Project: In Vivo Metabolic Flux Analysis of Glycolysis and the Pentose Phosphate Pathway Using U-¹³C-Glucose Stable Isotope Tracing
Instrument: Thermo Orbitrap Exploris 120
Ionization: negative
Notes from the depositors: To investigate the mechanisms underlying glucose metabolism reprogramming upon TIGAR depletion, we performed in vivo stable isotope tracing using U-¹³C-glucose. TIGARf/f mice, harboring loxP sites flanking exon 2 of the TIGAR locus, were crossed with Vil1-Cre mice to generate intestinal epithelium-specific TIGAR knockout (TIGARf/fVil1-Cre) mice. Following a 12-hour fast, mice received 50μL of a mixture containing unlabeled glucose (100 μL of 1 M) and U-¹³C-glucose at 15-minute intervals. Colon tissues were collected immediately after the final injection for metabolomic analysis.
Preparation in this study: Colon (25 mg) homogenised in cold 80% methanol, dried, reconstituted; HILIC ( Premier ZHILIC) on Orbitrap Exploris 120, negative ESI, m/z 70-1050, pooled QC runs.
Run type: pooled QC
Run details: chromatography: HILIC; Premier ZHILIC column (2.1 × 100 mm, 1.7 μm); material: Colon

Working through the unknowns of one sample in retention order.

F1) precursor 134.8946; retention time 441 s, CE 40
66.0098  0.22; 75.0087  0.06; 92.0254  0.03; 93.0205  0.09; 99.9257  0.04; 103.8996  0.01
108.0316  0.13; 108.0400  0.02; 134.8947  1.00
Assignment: Formula: undetermined. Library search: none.

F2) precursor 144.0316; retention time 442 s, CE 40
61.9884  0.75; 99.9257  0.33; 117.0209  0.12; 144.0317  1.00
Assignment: Tentative composition C6H2N5-.

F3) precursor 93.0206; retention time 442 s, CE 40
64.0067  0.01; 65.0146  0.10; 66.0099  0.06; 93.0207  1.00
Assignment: Likely formula C3H2N4 ([M-H]-, ion C3HN4-).

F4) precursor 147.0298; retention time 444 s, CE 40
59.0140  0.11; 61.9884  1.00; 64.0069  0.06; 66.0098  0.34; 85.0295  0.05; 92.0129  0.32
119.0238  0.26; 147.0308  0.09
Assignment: Tentative composition C5H7O5-. This ion alone may not settle the call. Much of the strong signal is not assigned to this ion. The spectrum may be mixed.

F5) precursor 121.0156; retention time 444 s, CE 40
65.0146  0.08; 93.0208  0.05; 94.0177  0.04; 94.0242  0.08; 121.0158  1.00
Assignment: Tentative composition C4HN4O-.
Annotated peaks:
- 65.0146 C3HN2- (CN2O lost)
- 121.0158 precursor

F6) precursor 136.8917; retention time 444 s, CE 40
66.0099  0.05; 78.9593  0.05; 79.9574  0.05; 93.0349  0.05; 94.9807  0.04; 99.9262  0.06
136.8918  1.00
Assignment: Reads as inorganic or metal-containing ion. A better scan would help confirm this.

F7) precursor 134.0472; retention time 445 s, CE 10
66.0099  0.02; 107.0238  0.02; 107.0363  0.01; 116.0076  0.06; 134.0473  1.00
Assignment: Ion formula C5H4N5-; adduct and structure open.

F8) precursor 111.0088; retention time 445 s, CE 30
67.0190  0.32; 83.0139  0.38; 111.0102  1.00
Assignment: Likely formula C5H4O3 ([M-H]-, ion C5H3O3-). A better scan would help confirm this. The spectrum may be mixed.
Annotated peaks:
- 67.0190 C4H3O- (CO2 lost)
- 83.0139 C4H3O2- (CO lost)
Possible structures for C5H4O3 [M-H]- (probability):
- 5-hydroxyfuran-2-carbaldehyde, O=Cc1ccc(O)o1, p=0.09
- 5-hydroxypyran-2-one, O=c1ccc(O)co1, p=0.07
- 4-hydroxy-5-methylidenefuran-2-one, C=C1OC(=O)C=C1O, p=0.06
- 3-hydroxy-2H-pyran-2-one, O=c1occcc1O, p=0.05
- none of these, p=0.73

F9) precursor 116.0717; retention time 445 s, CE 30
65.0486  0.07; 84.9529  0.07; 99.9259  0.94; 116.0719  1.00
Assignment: Tentative composition C5H10NO2-.

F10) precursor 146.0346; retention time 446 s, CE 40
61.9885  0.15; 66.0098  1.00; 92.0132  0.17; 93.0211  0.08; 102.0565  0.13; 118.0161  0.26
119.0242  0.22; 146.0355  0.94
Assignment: Tentative composition C7H4N3O-.

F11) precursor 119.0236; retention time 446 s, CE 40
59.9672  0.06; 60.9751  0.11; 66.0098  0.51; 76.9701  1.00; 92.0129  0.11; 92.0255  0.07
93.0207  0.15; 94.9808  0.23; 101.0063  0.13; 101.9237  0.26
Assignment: Formula: undetermined. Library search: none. The spectrum may be mixed.

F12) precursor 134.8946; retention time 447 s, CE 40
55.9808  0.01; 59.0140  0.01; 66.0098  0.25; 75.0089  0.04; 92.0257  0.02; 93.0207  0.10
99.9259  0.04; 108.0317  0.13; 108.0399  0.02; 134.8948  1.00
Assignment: Formula: undetermined. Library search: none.

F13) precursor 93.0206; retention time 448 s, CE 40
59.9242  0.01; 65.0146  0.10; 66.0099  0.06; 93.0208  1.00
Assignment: Likely formula C3H2N4 ([M-H]-, ion C3HN4-).

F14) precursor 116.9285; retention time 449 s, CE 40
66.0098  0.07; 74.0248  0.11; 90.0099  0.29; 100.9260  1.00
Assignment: Reads as inorganic or metal-containing ion. A better scan would help confirm this.

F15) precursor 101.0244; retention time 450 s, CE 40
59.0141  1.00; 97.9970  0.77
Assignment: Tentative composition C4H5O3-. May be an in-source fragment. The spectrum may be mixed.
Annotated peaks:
- 59.0141 C2H3O2- (C2H2O lost)

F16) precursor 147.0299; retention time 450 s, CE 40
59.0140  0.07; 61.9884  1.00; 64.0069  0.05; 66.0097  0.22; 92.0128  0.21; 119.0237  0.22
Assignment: Ion formula C5H7O5-; adduct and structure open. This ion alone may not settle the call. Much of the strong signal is not assigned to this ion. The spectrum may be mixed.

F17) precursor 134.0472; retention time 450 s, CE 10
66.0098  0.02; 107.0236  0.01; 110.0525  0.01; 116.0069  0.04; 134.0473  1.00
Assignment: Ion formula C5H4N5-; adduct and structure open.

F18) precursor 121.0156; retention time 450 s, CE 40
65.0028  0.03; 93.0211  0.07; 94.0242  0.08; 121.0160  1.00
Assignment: Tentative composition C4HN4O-. A better scan would help confirm this.

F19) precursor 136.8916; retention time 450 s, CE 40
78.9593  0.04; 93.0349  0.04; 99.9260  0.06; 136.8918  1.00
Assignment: Reads as inorganic or metal-containing ion.

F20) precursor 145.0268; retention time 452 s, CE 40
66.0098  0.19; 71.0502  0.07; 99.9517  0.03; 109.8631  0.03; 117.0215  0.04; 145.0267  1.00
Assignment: Ion formula C5HN6-; adduct and structure open. A better scan would help confirm this. The spectrum may be mixed.

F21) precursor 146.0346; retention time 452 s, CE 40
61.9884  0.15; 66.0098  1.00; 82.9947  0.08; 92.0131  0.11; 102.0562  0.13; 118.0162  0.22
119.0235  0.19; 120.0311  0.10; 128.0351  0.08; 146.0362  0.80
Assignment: Tentative composition C7H4N3O-.

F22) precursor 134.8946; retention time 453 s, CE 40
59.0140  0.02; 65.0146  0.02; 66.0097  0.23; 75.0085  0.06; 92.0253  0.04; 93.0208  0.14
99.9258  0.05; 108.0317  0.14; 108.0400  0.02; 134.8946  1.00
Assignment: Formula: undetermined. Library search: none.

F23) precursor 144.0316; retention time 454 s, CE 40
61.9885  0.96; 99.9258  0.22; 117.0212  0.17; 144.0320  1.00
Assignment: Tentative composition C6H2N5-. Much of the strong signal is not assigned to this ion.

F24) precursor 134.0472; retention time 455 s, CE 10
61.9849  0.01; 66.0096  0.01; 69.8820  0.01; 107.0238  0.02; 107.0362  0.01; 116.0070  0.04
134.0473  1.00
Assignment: Ion formula C5H4N5-; adduct and structure open.

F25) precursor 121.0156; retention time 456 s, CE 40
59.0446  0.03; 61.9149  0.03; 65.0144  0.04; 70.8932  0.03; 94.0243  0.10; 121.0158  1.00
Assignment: Tentative composition C4HN4O-. A better scan would help confirm this.

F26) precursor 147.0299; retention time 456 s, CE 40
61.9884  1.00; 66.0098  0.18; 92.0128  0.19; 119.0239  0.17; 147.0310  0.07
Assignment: Ion formula C5H7O5-; adduct and structure open. A better scan would help confirm this. Much of the strong signal is not assigned to this ion. The spectrum may be mixed.

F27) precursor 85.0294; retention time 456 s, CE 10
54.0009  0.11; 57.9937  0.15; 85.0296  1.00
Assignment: Ion formula C4H5O2-; adduct and structure open. May be an in-source fragment. The spectrum may be mixed.

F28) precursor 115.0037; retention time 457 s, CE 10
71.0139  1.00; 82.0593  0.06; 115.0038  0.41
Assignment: Likely formula C4H4O4 ([M-H]-, ion C4H3O4-). A better scan would help confirm this.
Annotated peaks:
- 71.0139 C3H3O2- (CO2 lost)
- 115.0038 precursor
Possible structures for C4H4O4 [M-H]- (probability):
- Fumaric acid, O=C(O)C=CC(=O)O, p=0.43
- 3-hydroxy-4-oxobut-2-enoic acid, O=CC(O)=CC(=O)O, p=0.05
- 2-methyl-3-oxooxirane-2-carboxylic acid, CC1(C(=O)O)OC1=O, p=0.04
- none of these, p=0.48

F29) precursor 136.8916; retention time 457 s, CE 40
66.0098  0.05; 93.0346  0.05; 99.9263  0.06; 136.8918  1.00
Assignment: Reads as inorganic or metal-containing ion. A better scan would help confirm this.

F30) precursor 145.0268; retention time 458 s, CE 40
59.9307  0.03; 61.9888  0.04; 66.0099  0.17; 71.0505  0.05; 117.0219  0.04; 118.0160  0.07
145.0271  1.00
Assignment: Tentative composition C5HN6-. A better scan would help confirm this.
